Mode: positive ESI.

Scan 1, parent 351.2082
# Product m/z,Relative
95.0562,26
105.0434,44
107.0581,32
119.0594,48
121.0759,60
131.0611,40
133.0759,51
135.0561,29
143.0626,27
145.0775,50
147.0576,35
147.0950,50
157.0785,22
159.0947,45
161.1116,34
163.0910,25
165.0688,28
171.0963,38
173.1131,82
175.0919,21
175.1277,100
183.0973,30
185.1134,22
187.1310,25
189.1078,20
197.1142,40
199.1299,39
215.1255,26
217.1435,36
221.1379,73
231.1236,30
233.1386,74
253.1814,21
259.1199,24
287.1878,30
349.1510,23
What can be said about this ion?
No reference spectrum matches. No confident formula. By mass alone: 121.0759 C7H9N2+. It comes off at 207 s.

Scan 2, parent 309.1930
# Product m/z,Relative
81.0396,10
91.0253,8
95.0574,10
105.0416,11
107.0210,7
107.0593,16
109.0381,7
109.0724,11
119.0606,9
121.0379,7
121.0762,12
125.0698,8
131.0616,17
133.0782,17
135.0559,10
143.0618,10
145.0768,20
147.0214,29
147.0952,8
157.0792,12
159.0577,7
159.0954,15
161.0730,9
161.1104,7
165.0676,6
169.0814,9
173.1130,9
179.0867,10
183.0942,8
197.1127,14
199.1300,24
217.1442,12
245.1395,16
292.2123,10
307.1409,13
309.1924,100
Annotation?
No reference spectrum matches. No confident formula. By mass alone: 121.0762 C7H9N2+, 119.0606 C7H7N2+. It comes off at 214 s.

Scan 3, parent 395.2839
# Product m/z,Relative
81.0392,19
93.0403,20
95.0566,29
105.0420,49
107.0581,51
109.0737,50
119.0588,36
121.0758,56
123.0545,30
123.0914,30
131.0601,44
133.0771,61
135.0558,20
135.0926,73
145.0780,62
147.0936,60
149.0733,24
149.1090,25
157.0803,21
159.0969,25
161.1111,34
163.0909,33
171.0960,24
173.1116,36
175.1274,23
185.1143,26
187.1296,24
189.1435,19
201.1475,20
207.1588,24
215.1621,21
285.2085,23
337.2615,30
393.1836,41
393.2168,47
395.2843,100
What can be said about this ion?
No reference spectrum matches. No confident formula. By mass alone: 131.0601 C8H7N2+, 123.0914 C7H11N2+, 121.0758 C7H9N2+. It comes off at 215 s.

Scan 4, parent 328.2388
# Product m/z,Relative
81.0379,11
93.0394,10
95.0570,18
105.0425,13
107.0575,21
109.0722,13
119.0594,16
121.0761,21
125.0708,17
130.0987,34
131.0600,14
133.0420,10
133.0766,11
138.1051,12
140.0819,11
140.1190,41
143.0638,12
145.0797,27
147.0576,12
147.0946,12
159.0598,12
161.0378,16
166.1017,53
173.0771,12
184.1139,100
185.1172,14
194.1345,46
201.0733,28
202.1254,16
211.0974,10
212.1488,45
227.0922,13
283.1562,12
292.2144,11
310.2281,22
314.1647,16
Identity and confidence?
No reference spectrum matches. No confident formula. Losses from the precursor: H2O to 310.2281. By mass alone: 140.0819 C6H10N3O+, 131.0600 C8H7N2+, 125.0708 C6H9N2O+, 121.0761 C7H9N2+. It comes off at 215 s.

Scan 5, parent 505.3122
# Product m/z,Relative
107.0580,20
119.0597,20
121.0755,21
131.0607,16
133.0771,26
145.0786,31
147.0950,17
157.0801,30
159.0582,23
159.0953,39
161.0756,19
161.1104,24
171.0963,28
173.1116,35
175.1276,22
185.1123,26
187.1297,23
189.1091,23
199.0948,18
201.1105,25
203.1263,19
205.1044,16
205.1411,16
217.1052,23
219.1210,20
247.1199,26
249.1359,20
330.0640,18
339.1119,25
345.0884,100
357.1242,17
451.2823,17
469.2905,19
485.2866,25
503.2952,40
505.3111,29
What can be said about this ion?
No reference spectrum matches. No confident formula. Losses from the precursor: 2 H2O to 469.2905. By mass alone: 131.0607 C8H7N2+. It comes off at 216 s.

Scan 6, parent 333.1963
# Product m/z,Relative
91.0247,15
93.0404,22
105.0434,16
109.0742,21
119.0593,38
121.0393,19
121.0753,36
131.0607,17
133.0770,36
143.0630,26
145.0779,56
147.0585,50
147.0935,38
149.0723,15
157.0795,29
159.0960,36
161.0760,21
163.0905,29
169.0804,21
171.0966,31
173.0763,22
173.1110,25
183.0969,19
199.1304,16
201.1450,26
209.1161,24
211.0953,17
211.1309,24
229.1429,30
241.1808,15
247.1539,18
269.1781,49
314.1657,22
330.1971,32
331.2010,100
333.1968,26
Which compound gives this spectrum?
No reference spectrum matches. No confident formula. By mass alone: 131.0607 C8H7N2+, 121.0393 C6H5N2O+. It comes off at 217 s.

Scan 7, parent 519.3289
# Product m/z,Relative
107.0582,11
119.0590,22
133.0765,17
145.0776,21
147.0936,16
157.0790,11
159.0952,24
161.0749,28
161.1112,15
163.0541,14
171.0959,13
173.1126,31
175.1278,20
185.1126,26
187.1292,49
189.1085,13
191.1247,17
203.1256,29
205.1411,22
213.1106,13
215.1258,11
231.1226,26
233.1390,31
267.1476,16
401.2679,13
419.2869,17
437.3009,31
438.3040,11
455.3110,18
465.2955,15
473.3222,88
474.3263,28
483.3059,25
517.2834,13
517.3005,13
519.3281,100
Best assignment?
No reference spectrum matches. No confident formula. Losses from the precursor: 2 H2O to 483.3059, CH2O2 to 473.3222, 3 H2O to 465.2955, CH2O2 + H2O to 455.3110. It comes off at 218 s.

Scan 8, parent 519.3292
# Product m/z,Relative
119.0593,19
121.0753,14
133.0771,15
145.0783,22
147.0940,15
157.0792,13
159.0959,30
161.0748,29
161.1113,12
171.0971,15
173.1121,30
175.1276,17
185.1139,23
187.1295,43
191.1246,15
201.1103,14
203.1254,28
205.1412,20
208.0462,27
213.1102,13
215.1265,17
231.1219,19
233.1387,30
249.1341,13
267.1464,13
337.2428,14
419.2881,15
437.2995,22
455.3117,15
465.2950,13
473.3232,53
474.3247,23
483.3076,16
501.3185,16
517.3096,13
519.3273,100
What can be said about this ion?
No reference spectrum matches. No confident formula. Losses from the precursor: H2O to 501.3185, 2 H2O to 483.3076, CH2O2 to 473.3232, CH2O2 + H2O to 455.3117. It comes off at 220 s.

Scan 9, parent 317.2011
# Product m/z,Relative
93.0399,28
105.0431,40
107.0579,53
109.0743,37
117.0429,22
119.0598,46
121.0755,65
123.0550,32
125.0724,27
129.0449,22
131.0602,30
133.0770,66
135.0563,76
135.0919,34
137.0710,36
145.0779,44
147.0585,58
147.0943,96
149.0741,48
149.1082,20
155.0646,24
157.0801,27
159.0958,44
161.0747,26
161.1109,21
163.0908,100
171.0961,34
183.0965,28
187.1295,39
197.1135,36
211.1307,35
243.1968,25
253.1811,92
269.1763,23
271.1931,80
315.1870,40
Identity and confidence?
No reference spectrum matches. No confident formula. By mass alone: 135.0919 C8H11N2+, 131.0602 C8H7N2+, 129.0449 C8H5N2+, 121.0755 C7H9N2+. It comes off at 220 s.

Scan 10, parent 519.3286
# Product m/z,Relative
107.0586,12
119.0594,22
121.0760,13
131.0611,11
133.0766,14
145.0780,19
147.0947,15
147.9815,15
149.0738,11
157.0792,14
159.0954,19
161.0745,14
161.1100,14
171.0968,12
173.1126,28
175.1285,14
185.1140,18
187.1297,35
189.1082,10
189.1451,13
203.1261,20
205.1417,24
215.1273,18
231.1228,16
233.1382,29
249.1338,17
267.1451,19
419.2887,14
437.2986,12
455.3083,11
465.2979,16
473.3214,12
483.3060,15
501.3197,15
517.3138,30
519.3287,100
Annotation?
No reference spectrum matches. No confident formula. Losses from the precursor: 2 H2O to 483.3060, CH2O2 to 473.3214. By mass alone: 121.0760 C7H9N2+. It comes off at 221 s.

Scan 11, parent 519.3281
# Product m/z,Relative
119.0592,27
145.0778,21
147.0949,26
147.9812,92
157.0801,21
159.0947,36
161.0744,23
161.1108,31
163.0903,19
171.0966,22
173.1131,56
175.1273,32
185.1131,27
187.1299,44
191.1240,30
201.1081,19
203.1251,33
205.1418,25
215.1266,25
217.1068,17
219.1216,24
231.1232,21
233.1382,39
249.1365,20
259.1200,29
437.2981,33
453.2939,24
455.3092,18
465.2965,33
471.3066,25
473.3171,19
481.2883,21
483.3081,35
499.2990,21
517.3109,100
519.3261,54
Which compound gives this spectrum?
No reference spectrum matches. No confident formula. Losses from the precursor: 3 H2O to 465.2965. It comes off at 223 s.

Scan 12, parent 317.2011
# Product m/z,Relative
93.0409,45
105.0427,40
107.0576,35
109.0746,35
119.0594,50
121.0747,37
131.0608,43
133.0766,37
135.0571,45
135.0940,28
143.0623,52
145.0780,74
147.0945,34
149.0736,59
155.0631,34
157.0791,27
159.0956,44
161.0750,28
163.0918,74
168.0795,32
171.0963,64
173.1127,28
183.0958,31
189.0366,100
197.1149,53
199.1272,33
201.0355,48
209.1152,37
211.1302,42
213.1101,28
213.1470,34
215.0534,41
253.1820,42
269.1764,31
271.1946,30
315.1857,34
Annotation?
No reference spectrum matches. No confident formula. Losses from the precursor: CH2O2 to 271.1946. By mass alone: 131.0608 C8H7N2+. It comes off at 226 s.

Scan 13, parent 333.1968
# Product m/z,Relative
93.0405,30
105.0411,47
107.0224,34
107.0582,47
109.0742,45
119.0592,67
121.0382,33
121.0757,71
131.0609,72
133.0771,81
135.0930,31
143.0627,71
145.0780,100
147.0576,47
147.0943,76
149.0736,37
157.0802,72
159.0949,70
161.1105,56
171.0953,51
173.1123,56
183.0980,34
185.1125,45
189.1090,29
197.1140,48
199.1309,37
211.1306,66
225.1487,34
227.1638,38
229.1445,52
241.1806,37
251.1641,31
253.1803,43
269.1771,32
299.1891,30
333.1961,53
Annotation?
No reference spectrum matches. No confident formula. By mass alone: 131.0609 C8H7N2+, 121.0757 C7H9N2+. It comes off at 227 s.

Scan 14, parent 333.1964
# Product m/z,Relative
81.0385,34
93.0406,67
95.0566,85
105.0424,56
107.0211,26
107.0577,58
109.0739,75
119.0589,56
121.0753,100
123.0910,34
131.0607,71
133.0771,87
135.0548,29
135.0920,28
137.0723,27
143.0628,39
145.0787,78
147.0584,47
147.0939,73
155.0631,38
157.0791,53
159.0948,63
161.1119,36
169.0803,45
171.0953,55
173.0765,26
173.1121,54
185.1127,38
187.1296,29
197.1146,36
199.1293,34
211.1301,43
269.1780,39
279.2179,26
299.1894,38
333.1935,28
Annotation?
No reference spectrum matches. No confident formula. By mass alone: 135.0920 C8H11N2+, 131.0607 C8H7N2+. It comes off at 228 s.

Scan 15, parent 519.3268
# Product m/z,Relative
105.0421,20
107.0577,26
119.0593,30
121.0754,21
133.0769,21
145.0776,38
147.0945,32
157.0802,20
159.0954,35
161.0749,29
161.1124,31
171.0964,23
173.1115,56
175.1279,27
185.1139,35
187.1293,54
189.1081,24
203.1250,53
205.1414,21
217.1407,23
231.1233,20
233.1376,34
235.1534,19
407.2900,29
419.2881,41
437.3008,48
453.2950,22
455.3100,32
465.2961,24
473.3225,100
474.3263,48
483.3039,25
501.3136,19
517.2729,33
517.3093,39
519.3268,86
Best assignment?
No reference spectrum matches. No confident formula. Losses from the precursor: 2 H2O to 483.3039, CH2O2 + H2O to 455.3100. It comes off at 229 s.

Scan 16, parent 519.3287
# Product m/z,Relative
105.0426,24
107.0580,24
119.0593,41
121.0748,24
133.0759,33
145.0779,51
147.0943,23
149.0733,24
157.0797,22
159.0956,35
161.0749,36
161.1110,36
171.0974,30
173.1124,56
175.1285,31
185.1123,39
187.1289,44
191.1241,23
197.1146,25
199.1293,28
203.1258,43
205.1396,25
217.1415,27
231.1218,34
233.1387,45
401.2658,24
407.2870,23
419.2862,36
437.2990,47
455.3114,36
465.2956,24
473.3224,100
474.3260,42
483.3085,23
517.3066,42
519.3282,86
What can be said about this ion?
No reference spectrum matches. No confident formula. Losses from the precursor: CH2O2 to 473.3224, 3 H2O to 465.2956, CH2O2 + H2O to 455.3114. It comes off at 230 s.

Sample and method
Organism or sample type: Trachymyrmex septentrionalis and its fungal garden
MS platform: impact HD
Study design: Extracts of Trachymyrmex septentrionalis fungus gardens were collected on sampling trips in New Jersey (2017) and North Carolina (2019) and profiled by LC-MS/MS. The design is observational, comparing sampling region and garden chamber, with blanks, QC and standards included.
Latitude and longitude as deposited: 39.92 N, 74.52 W
Material: fungus garden
Extract: dichloromethane:methanol 2:1
Project: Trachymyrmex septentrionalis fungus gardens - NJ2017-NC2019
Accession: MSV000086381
